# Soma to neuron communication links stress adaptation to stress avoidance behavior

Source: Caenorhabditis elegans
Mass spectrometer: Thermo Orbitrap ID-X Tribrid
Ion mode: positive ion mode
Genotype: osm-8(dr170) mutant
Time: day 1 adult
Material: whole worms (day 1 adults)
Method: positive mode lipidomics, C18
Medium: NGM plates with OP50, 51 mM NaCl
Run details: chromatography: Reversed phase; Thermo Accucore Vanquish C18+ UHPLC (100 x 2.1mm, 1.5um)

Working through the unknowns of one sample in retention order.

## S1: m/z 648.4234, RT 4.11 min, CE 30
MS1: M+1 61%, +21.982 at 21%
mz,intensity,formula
102.0912,9,C5H12NO+
103.0663,5,
146.1177,8,C7H16NO2+
184.0731,100,C5H15NO4P+
185.0769,11,
202.1073,8,C9H16NO4+
476.8083,6,
502.6919,5,
Annotation: Tentative composition C33H63NO9P+.

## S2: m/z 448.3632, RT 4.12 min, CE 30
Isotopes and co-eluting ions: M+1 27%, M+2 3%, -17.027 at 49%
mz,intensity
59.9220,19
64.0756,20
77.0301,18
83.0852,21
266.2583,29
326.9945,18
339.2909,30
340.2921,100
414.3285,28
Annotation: Ion formula C24H50NO6+; adduct and structure open. A better scan would help confirm this. Some main peaks are unassigned, so the spectrum may be mixed.

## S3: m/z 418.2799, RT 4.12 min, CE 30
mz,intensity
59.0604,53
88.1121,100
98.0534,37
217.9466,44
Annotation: Ion formula C21H40NO7+; adduct and structure open. A better scan would help confirm this. Some main peaks are unassigned, so the spectrum may be mixed. The spectrum may be mixed.

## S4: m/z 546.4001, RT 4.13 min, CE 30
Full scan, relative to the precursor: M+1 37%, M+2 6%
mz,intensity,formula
59.0603,40,
81.0702,17,C6H9+
84.0800,15,
88.1119,100,
95.0856,25,C7H11+
97.0646,22,C6H9O+
99.0437,23,C5H7O2+
102.1280,25,
113.0589,15,C6H9O2+
123.1168,38,C9H15+
141.0911,18,C8H13O2+
144.1026,15,
159.0653,82,C7H11O4+
163.0041,15,
202.1063,14,C9H16NO4+
381.3004,49,C23H41O4+
485.1087,16,
487.2839,16,
510.3659,19,
Annotation: Tentative composition C29H56NO8+. This spectrum alone may not be enough to confirm it.

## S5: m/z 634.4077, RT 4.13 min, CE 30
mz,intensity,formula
84.0807,8,C5H10N+
102.0911,28,C5H12NO+
123.1166,12,C9H15+
184.0732,100,C5H15NO4P+
184.1689,9,C11H22NO+
202.1073,16,C9H16NO4+
284.1862,6,
285.1816,8,C12H30O5P+
334.7285,6,
375.7662,6,
385.2706,4,C18H42O6P+
476.3151,6,
476.8176,5,
485.2860,6,C22H46O9P+
Annotation: Ion C32H61NO9P+, likely [M+H]+ of C32H60NO9P; structure open. The spectrum may be mixed.

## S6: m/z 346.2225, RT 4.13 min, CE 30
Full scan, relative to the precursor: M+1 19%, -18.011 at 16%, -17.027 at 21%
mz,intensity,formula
69.0245,79,
88.1119,100,C5H14N+
123.0803,87,C8H11O+
259.0392,78,
Annotation: Tentative composition C17H32NO6+. A better scan would help confirm this.

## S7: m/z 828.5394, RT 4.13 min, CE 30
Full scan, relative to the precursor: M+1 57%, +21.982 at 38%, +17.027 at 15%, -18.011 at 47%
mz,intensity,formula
184.0732,100,C5H15NO4P+
828.5360,4,C44H79NO11P+ (precursor)
Annotation: Ion C44H79NO11P+, likely [M+H]+ of C44H78NO11P; structure open. Likely class: Glycerophospholipids. A better scan would help confirm this.
Structure candidates for C44H78NO11P [M+H]+, most likely first: CCCCCC=CCC1C(=CC2OC2CCCC(=O)OC(COC(=O)CCCCCCCCCCCCCCC)COP(=O)([O-])OCC[N+](C)(C)C)C(=O)CC1O, p=0.26; not listed, p=0.74

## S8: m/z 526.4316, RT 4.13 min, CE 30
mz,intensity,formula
88.1122,25,
89.0593,78,
102.0545,79,
123.0804,15,C8H11O+
133.0859,100,
177.1117,25,
202.1096,16,
327.1989,24,
465.2319,27,
Annotation: Tentative composition C27H60NO8+. The spectrum may be mixed.
